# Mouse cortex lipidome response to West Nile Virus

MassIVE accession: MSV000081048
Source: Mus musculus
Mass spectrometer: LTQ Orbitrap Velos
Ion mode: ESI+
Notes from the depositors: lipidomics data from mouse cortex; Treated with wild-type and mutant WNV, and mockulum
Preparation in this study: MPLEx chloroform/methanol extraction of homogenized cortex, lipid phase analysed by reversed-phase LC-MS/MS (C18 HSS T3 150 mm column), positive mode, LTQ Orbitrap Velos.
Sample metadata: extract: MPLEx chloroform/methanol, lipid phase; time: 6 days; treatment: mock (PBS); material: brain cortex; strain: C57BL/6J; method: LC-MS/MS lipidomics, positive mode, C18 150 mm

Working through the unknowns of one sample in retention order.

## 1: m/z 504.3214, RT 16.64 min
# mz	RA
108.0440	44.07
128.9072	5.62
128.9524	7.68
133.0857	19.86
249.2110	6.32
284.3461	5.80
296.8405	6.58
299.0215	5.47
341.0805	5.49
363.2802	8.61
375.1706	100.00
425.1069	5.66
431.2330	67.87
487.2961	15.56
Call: Ion formula probably C29H47NO4P+.
Annotated peaks: 375.1706 = C21H28O4P+ | 431.2330 = C25H36O4P+ (loss of C4H11N) | 487.2961 = C29H44O4P+ (loss of NH3)

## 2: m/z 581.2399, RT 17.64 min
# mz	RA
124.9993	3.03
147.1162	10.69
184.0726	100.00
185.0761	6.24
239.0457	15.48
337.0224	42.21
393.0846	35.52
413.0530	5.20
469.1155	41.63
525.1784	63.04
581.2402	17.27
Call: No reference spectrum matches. No formula scored well. Precursor loses C4H8 to 525.1784. Fragments with one fitting formula: 147.1162 C11H15+.

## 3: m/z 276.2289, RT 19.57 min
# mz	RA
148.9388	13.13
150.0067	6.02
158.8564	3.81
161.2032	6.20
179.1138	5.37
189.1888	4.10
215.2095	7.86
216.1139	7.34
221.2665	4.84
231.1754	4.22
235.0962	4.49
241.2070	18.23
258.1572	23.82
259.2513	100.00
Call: Ion formula probably C16H31NNaO+. This ion alone may not settle the call. Some main peaks are unassigned, so the spectrum may be mixed.

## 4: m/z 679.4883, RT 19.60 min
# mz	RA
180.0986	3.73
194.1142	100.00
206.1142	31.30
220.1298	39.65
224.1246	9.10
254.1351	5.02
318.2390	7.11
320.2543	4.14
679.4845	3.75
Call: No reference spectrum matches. Formula candidates: C35H71N2O8S+ (score 0.32, explains 97%).

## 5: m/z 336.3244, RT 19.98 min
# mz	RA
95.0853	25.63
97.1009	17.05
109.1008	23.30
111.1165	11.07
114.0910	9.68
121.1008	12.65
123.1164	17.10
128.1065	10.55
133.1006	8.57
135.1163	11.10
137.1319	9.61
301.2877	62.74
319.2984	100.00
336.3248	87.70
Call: The ion is C22H42NO+.
Annotated peaks: 95.0853 = C7H11+ | 97.1009 = C7H13+ | 109.1008 = C8H13+ | 111.1165 = C8H15+ | 114.0910 = C6H12NO+ | 121.1008 = C9H13+ | 123.1164 = C9H15+ | 128.1065 = C7H14NO+ | 133.1006 = C10H13+ | 135.1163 = C10H15+ | 137.1319 = C10H17+ | 301.2877 = C22H37+ (loss of H2O + NH3) | 319.2984 = C22H39O+ (loss of NH3) | 336.3248 = C22H42NO+ precursor

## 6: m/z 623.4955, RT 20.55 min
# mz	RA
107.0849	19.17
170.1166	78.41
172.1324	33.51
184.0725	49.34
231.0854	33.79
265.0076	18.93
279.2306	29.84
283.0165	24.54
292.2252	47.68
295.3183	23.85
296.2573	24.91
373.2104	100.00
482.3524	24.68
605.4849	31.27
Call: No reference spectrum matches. No formula scored well. Precursor loses H2O to 605.4849. Fragments with one fitting formula: 107.0849 C8H11+.

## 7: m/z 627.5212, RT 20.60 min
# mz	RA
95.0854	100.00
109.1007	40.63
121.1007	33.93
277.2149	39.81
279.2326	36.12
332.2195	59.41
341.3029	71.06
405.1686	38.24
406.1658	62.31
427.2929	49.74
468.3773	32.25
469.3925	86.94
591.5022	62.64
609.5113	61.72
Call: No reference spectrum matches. No formula scored well. Precursor loses H2O to 609.5113, 2 H2O to 591.5022. Fragments with one fitting formula: 121.1007 C9H13+, 109.1007 C8H13+, 95.0854 C7H11+.

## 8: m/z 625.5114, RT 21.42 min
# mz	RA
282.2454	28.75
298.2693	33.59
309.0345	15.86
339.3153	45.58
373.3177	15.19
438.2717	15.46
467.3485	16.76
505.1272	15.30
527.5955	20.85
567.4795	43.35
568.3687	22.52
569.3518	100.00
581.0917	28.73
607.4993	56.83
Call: Ion formula probably C36H69N2O6+.
